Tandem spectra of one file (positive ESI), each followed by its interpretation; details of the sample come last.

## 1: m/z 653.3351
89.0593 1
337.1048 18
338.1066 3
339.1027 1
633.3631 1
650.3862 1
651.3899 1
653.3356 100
Best ion formula, uncertain: C28H54NaO15+. This ion alone may not settle the call. Elutes at 2.8 min.

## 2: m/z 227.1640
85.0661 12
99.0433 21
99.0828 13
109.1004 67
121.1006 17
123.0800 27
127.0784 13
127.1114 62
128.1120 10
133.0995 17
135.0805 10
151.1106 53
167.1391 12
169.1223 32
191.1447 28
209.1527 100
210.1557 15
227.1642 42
Ion C13H23O3+, likely [M+H]+ of C13H22O3; structure open. Elutes at 2.8 min.
Annotated peaks: 99.0433: C5H7O2+; 109.1004: C8H13+; 121.1006: C9H13+; 123.0800: C8H11O+; 127.1114: C8H15O+; 151.1106: C10H15O+; 169.1223: C10H17O2+; 209.1527: C13H21O2+; 227.1642: C13H23O3+ precursor
Ranked candidates for C13H22O3 [M+H]+: 6,6-dimethyl-2,5,10-undecanetrione, CC(=O)CCCC(C)(C)C(=O)CCC(C)=O: 19%; not listed: 81%

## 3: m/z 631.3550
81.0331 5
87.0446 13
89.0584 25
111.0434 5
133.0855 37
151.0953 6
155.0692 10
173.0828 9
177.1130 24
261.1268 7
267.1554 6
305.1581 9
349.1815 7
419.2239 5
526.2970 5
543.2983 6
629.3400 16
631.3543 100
Best ion formula, uncertain: C28H55O15+. A better scan would help confirm this. Elutes at 2.8 min.

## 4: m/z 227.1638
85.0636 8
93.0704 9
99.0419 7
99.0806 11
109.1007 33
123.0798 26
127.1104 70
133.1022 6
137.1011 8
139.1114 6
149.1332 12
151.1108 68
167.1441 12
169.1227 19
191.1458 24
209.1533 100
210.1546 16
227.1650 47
Ion C13H23O3+, likely [M+H]+ of C13H22O3; structure open. Elutes at 2.8 min.
Annotated peaks: 85.0636: C5H9O+; 93.0704: C7H9+; 99.0806: C6H11O+; 109.1007: C8H13+; 123.0798: C8H11O+; 139.1114: C9H15O+; 149.1332: C11H17+; 151.1108: C10H15O+; 169.1227: C10H17O2+; 209.1533: C13H21O2+; 227.1650: C13H23O3+ precursor
Ranked candidates for C13H22O3 [M+H]+: 6,6-dimethyl-2,5,10-undecanetrione, CC(=O)CCCC(C)(C)C(=O)CCC(C)=O: 19%; not listed: 81%

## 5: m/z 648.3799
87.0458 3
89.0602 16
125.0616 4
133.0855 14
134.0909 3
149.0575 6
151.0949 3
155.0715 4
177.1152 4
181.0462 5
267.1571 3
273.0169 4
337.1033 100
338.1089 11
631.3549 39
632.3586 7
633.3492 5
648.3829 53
Best ion formula, uncertain: C28H58NO15+. A better scan would help confirm this. Elutes at 2.8 min.

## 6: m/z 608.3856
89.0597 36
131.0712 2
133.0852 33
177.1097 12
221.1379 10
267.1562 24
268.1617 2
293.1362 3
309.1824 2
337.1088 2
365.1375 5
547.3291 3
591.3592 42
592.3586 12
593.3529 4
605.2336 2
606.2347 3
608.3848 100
[M+NH4]+ of C26H54O14; best candidate, uncertain: HO-PEG13-OH, OCCOCCOCCOCCOCCOCCOCCOCCOCCOCCOCCOCCOCCO. Likely class: Organooxygen compounds. Elutes at 2.8 min.
Annotated peaks: 89.0597: C4H9O2+; 133.0852: C6H13O3+; 221.1379: C10H21O5+; 293.1362: C16H21O5+; 309.1824: C21H25O2+; 547.3291: C24H51O13+; 591.3592: C26H55O14+; 608.3848: C26H58NO14+ precursor
Ranked candidates for C26H54O14 [M+NH4]+: HO-PEG13-OH, OCCOCCOCCOCCOCCOCCOCCOCCOCCOCCOCCOCCOCCO: 69%; not listed: 31%

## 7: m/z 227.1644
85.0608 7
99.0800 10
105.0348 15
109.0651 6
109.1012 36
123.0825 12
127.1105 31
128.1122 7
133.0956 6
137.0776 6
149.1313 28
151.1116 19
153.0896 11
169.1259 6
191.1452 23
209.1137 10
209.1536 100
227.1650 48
Ion C13H23O3+, likely [M+H]+ of C13H22O3; structure open. Elutes at 2.8 min.
Annotated peaks: 99.0800: C6H11O+; 109.0651: C7H9O+; 109.1012: C8H13+; 127.1105: C8H15O+; 149.1313: C11H17+; 151.1116: C10H15O+; 209.1536: C13H21O2+; 227.1650: C13H23O3+ precursor

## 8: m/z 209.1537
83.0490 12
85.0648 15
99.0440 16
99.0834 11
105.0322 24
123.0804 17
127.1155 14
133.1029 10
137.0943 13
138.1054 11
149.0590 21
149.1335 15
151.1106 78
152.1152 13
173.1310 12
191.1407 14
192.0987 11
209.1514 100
Neutral losses: C2H4O2 to 149.1335. Elutes at 2.8 min.

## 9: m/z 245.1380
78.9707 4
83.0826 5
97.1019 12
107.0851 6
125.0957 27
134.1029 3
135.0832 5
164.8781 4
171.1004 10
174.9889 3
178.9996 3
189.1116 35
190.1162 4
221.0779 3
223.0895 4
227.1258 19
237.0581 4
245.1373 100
Ion C12H21O5+, likely [M+H]+ of C12H20O5; structure open. Elutes at 2.8 min.
Annotated peaks: 97.1019: C7H13+; 107.0851: C8H11+; 125.0957: C8H13O+; 171.1004: C9H15O3+; 189.1116: C9H17O4+; 245.1373: C12H21O5+ precursor

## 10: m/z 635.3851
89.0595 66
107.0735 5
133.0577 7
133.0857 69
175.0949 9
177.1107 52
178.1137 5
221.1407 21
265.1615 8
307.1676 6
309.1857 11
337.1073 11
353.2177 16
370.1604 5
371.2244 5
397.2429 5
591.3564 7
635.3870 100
[M+H]+ of C28H58O15; best candidate, uncertain: HO-PEG14-OH, OCCOCCOCCOCCOCCOCCOCCOCCOCCOCCOCCOCCOCCOCCO. Likely class: Organooxygen compounds. Elutes at 2.9 min.
Annotated peaks: 89.0595: C4H9O2+; 133.0857: C6H13O3+; 177.1107: C8H17O4+; 307.1676: C21H23O2+; 309.1857: C21H25O2+; 353.2177: C16H33O8+; 371.2244: C16H35O9+; 397.2429: C18H37O9+; 591.3564: C26H55O14+; 635.3870: C28H59O15+ precursor
Ranked candidates for C28H58O15 [M+H]+: HO-PEG14-OH, OCCOCCOCCOCCOCCOCCOCCOCCOCCOCCOCCOCCOCCOCCO: 65%; not listed: 35%

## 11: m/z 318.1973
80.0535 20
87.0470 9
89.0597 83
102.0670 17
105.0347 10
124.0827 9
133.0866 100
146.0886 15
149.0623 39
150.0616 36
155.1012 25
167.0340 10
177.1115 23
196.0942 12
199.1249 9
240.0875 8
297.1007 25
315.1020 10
Low-mass fragments fit 89.0597 C4H9O2+. Elutes at 2.9 min.

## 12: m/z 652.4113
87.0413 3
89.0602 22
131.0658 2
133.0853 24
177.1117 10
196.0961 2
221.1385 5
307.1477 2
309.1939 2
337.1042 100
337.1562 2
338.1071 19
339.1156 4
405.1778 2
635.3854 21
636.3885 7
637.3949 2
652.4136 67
Composition C28H62NO15+; not identified further. Elutes at 2.9 min.

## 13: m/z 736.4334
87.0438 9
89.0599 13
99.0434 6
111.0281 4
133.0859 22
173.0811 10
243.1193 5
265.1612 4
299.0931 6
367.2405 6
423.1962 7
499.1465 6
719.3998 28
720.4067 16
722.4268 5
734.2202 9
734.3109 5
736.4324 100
Low-mass fragments fit 133.0859 C6H13O3+, 89.0599 C4H9O2+, 87.0438 C4H7O2+. Elutes at 2.9 min.

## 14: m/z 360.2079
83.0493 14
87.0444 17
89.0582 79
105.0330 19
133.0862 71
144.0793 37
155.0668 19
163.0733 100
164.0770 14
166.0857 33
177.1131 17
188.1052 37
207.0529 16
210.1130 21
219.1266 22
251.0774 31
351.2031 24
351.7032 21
Low-mass fragments fit 133.0862 C6H13O3+, 87.0444 C4H7O2+, 83.0493 C5H7O+. Elutes at 2.9 min.

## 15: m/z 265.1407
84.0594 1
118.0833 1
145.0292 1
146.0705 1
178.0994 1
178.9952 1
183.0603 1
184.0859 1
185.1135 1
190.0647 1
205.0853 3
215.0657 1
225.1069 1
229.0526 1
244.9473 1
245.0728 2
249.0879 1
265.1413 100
Best ion formula, uncertain: C13H22NaO4+. A better scan would help confirm this. Elutes at 2.9 min.

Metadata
Sample origin: Homo sapiens
MS platform: maXis
Sample: material: feces
Title: Danone fermentation study
Tags: fecal, fermentation, fermented foods
Accession: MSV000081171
